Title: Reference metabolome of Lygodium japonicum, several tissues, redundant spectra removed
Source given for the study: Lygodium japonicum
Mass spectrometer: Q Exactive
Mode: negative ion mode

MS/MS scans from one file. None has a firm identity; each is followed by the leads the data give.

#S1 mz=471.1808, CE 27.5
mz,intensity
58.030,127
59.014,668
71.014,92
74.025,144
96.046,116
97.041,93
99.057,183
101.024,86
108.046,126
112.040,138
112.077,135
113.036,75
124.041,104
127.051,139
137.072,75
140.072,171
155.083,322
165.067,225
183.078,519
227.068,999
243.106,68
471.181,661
Tentative formulas, best first: C21H31N2O8S- (100% of fragment height). If right, neutral C21H32N2O8S, [M-H]-. If C21H31N2O8S-: main product ions: 227.068 C9H11N2O5-, 183.078 C8H11N2O3-, 165.067 C8H9N2O2-, 155.083 C7H11N2O2-, 140.072 C7H10NO2-, 137.072 C7H9N2O-, 127.051 C5H7N2O2-, 124.041 C6H6NO2-, 113.036 C4H5N2O2-, 112.077 C6H10NO-, 112.040 C5H6NO2-, 108.046 C6H6NO-, 101.024 C4H5O3-, 99.057 C4H7N2O-, 97.041 C4H5N2O-, 96.046 C5H6NO-, 74.025 C2H4NO2-, 71.014 C3H3O2-, 59.014 C2H3O2-, 58.030 C2H4NO-.

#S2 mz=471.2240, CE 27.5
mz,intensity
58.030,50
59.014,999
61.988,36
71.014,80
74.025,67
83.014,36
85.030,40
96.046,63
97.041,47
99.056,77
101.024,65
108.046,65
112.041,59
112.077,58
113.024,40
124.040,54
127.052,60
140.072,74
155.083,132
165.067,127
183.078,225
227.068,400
By mass alone: 155.083 C7H11N2O2-, 140.072 C7H10NO2-, 127.052 C5H7N2O2-, 124.040 C6H6NO2-, 112.077 C6H10NO-, 112.041 C5H6NO2-, 108.046 C6H6NO-, 101.024 C4H5O3-, 99.056 C4H7N2O-, 96.046 C5H6NO-, 74.025 C2H4NO2-, 71.014 C3H3O2-, 59.014 C2H3O2-.

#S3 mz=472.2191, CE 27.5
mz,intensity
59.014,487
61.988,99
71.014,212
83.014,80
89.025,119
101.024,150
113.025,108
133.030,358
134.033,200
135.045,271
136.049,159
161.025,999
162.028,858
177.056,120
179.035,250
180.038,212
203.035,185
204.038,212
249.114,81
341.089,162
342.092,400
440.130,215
By mass alone: 113.025 C5H5O3-, 101.024 C4H5O3-, 89.025 C3H5O3-, 83.014 C4H3O2-, 71.014 C3H3O2-, 59.014 C2H3O2-.

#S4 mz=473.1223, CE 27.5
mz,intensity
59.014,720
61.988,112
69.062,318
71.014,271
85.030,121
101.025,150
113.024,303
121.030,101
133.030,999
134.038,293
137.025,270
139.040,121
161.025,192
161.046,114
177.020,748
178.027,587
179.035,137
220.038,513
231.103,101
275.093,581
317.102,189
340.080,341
Best ion formula, uncertain: C21H26ClO10-.
Assigned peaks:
  59.014 C2H3O2-
  71.014 C3H3O2-
  85.030 C4H5O2-
  101.025 C4H5O3-
  113.024 C5H5O3-
  121.030 C7H5O2-
  133.030 C8H5O2-
  134.038 C8H6O2-•
  137.025 C7H5O3-
  139.040 C7H7O3-
  161.025 C9H5O3-
  161.046 C6H9O5-
  177.020 C9H5O4-
  178.027 C9H6O4-•
  179.035 C9H7O4-
  220.038 C11H8O5-•
  231.103 C14H15O3-
  275.093 C15H15O5-
  340.080 C15H16O9-•

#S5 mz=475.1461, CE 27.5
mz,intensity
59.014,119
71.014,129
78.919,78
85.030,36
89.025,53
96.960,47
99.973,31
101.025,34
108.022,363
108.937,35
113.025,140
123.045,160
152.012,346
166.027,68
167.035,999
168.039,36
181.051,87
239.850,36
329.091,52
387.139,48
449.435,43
Tentatively COc1cc(C(=O)O)ccc1OC1OC(CO)C(O)C(O)C1OC1OC(C)C(O)C(O)C1O or a related isomer (C20H28O13, [M-H]-). Class: Tannins.
Assigned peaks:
  59.014 C2H3O2-
  71.014 C3H3O2-
  89.025 C3H5O3-
  108.022 C6H4O2-•
  113.025 C5H5O3-
  123.045 C7H7O2-
  152.012 C7H4O4-•
  167.035 C8H7O4-
  181.051 C9H9O4-

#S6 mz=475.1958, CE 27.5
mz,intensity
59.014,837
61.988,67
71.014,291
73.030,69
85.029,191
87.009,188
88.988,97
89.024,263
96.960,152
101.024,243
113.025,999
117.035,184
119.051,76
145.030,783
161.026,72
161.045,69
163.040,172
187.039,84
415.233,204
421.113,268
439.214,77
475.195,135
By mass alone: 113.025 C5H5O3-, 101.024 C4H5O3-, 89.024 C3H5O3-, 87.009 C3H3O3-, 85.029 C4H5O2-, 73.030 C3H5O2-, 71.014 C3H3O2-, 59.014 C2H3O2-.

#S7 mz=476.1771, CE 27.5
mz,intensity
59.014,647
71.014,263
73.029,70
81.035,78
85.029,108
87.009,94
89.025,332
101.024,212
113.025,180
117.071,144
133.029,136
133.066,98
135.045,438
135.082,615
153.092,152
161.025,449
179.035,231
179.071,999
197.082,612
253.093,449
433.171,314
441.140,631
Best ion formula, uncertain: C20H30NO12-.
Assigned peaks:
  59.014 C2H3O2-
  71.014 C3H3O2-
  73.029 C3H5O2-
  81.035 C5H5O-
  85.029 C4H5O2-
  87.009 C3H3O3-
  89.025 C3H5O3-
  101.024 C4H5O3-
  113.025 C5H5O3-
  117.071 C9H9-
  133.029 C8H5O2-
  133.066 C9H9O-
  135.045 C8H7O2-
  135.082 C9H11O-
  153.092 C9H13O2-
  161.025 C9H5O3-
  179.035 C9H7O4-
  179.071 C10H11O3-
  197.082 C10H13O4-
  253.093 C9H17O8-

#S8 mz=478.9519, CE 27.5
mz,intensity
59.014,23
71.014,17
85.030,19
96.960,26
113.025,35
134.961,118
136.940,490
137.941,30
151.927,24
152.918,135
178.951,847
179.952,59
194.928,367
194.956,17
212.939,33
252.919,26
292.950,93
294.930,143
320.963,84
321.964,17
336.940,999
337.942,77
Reads as inorganic or metal-containing ion.

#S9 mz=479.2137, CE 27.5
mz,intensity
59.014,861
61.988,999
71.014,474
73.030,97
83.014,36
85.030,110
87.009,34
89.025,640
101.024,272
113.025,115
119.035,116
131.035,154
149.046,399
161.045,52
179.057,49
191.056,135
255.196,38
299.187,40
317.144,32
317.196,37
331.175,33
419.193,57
Ion formula C21H35O12-; adduct and structure open.
Assigned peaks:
  59.014 C2H3O2-
  71.014 C3H3O2-
  73.030 C3H5O2-
  85.030 C4H5O2-
  89.025 C3H5O3-
  101.024 C4H5O3-
  113.025 C5H5O3-
  119.035 C4H7O4-
  131.035 C5H7O4-
  149.046 C5H9O5-
  161.045 C6H9O5-
  179.057 C6H11O6-
  191.056 C7H11O6-
  299.187 C16H27O5-
  419.193 C19H31O10- (loss of C2H4O2)

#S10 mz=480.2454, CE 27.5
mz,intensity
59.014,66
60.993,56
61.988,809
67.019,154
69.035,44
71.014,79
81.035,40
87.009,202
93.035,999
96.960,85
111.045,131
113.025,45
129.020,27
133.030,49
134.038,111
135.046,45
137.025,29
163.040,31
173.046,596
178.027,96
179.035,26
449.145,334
By mass alone: 111.045 C6H7O2-, 93.035 C6H5O-, 87.009 C3H3O3-, 71.014 C3H3O2-, 67.019 C4H3O-, 59.014 C2H3O2-.

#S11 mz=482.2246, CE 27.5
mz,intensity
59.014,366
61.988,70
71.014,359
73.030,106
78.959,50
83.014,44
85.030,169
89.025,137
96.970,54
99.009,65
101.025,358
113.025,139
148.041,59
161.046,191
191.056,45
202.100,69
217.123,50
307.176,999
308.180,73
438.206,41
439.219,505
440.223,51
Best ion formula, uncertain: C20H36NO12-.
Assigned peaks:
  59.014 C2H3O2-
  71.014 C3H3O2-
  73.030 C3H5O2-
  83.014 C4H3O2-
  85.030 C4H5O2-
  89.025 C3H5O3-
  99.009 C4H3O3-
  101.025 C4H5O3-
  113.025 C5H5O3-
  148.041 C8H6NO2-
  161.046 C6H9O5-
  191.056 C7H11O6-
  307.176 C14H27O7-
  439.219 C19H35O11- (loss of HNCO)

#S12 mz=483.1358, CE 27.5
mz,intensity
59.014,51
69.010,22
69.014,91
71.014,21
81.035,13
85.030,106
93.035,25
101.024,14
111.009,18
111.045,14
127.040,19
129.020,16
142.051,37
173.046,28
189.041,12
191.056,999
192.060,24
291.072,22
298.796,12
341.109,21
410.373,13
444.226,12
Best ion formula, uncertain: C18H27O15-.
Assigned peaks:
  59.014 C2H3O2-
  85.030 C4H5O2-
  191.056 C7H11O6-

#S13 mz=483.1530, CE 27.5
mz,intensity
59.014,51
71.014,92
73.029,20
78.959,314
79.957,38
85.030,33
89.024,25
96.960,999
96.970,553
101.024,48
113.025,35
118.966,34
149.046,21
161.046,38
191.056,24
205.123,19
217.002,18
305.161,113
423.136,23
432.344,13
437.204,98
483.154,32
By mass alone: 71.014 C3H3O2-, 59.014 C2H3O2-.

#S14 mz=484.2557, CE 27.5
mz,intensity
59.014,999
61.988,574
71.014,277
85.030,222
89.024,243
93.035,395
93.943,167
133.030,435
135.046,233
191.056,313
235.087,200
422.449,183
By mass alone: 93.035 C6H5O-, 89.024 C3H5O3-, 85.030 C4H5O2-, 71.014 C3H3O2-, 59.014 C2H3O2-.

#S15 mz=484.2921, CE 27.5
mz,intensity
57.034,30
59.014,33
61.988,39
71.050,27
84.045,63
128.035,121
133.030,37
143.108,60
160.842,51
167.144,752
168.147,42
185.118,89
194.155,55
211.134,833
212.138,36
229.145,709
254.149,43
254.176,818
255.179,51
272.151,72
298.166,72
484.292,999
Tentative formulas, best first: C25H42NO8- (85% of fragment height). If C25H42NO8-: fragments: 298.166 C15H24NO5-, 272.151 C13H22NO5-, 254.176 C14H24NO3-, 229.145 C12H21O4-, 211.134 C12H19O3-, 194.155 C12H20NO-, 185.118 C10H17O3-, 167.144 C11H19O-, 143.108 C8H15O2-, 133.030 C8H5O2-, 128.035 C5H6NO3-, 84.045 C4H6NO-.

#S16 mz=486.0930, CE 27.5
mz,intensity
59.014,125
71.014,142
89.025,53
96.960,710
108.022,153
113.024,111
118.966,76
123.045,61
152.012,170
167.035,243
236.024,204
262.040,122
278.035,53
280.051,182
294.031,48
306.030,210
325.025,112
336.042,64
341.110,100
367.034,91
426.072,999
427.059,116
Best ion formula, uncertain: C16H24NO14S-.
Assigned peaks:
  59.014 C2H3O2-
  71.014 C3H3O2-
  89.025 C3H5O3-
  96.960 HO4S-
  108.022 C6H4O2-•
  113.024 C5H5O3-
  123.045 C7H7O2-
  152.012 C7H4O4-•
  167.035 C8H7O4-
  236.024 C7H10NO6S-
  262.040 C9H12NO6S-
  278.035 C9H12NO7S-
  280.051 C9H14NO7S-
  294.031 C5H12NO13-
  306.030 C10H12NO8S-
  325.025 C10H13O10S-
  336.042 C7H14NO14-
  341.110 C12H21O11-
  367.034 C12H15O11S-
  426.072 C14H20NO12S- (loss of C2H4O2)

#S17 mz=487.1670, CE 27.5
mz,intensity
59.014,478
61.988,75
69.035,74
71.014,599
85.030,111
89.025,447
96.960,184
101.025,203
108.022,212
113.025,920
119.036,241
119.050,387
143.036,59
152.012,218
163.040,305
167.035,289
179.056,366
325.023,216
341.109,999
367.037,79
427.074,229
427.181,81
Likely formula C18H32O15 ([M-H]-, ion C18H31O15-).
Assigned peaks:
  59.014 C2H3O2-
  69.035 C4H5O-
  71.014 C3H3O2-
  85.030 C4H5O2-
  89.025 C3H5O3-
  101.025 C4H5O3-
  108.022 C6H4O2-•
  113.025 C5H5O3-
  119.036 C4H7O4-
  119.050 C8H7O-
  143.036 C6H7O4-
  152.012 C7H4O4-•
  163.040 C9H7O3-
  167.035 C8H7O4-
  179.056 C6H11O6-
  341.109 C12H21O11-

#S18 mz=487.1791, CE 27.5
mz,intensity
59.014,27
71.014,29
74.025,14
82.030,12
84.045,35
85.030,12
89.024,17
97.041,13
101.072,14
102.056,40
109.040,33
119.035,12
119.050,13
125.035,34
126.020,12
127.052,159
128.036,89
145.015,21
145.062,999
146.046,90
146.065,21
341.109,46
By mass alone: 146.046 C5H8NO4-, 145.062 C5H9N2O3-, 128.036 C5H6NO3-, 127.052 C5H7N2O2-. Tentative formulas, best first: C17H31N2O14- (93% of fragment height).

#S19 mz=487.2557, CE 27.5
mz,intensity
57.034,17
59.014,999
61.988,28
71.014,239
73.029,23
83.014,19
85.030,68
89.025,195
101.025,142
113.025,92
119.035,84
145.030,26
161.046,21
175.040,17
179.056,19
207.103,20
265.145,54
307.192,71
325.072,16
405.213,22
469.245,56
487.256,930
Best ion formula, uncertain: C24H39O10-.
Assigned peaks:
  59.014 C2H3O2-
  71.014 C3H3O2-
  85.030 C4H5O2-
  89.025 C3H5O3-
  101.025 C4H5O3-
  113.025 C5H5O3-
  119.035 C4H7O4-
  265.145 C15H21O4-
  307.192 C18H27O4-
  469.245 C24H37O9- (loss of H2O)
  487.256 C24H39O10- (precursor)

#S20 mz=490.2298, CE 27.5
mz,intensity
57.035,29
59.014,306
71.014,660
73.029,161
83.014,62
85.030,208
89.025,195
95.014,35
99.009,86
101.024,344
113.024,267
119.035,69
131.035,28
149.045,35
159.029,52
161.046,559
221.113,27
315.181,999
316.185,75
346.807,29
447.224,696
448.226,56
Best ion formula, uncertain: C22H36NO11-.
Assigned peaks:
  59.014 C2H3O2-
  71.014 C3H3O2-
  73.029 C3H5O2-
  83.014 C4H3O2-
  85.030 C4H5O2-
  89.025 C3H5O3-
  99.009 C4H3O3-
  101.024 C4H5O3-
  113.024 C5H5O3-
  119.035 C4H7O4-
  159.029 C6H7O5-
  161.046 C6H9O5-
  447.224 C21H35O10- (loss of HNCO)

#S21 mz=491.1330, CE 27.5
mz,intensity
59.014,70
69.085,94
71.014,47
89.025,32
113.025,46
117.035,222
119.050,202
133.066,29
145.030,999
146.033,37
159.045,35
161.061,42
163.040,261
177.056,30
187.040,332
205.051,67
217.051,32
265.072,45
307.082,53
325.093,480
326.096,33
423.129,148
Best ion formula, uncertain: C21H28ClO11-.
Assigned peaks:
  59.014 C2H3O2-
  71.014 C3H3O2-
  113.025 C5H5O3-
  117.035 C8H5O-
  119.050 C8H7O-
  145.030 C9H5O2-
  161.061 C10H9O2-
  163.040 C9H7O3-
  187.040 C11H7O3-
  205.051 C11H9O4-
  265.072 C13H13O6-
  307.082 C15H15O7-
  325.093 C15H17O8-

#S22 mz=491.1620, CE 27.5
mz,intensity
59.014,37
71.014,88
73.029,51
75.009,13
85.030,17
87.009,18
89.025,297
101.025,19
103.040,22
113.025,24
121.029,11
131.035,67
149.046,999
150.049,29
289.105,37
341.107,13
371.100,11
By mass alone: 89.025 C3H5O3-, 73.029 C3H5O2-, 71.014 C3H3O2-. Tentative formulas, best first: C27H24FN2O6- (97% of fragment height).
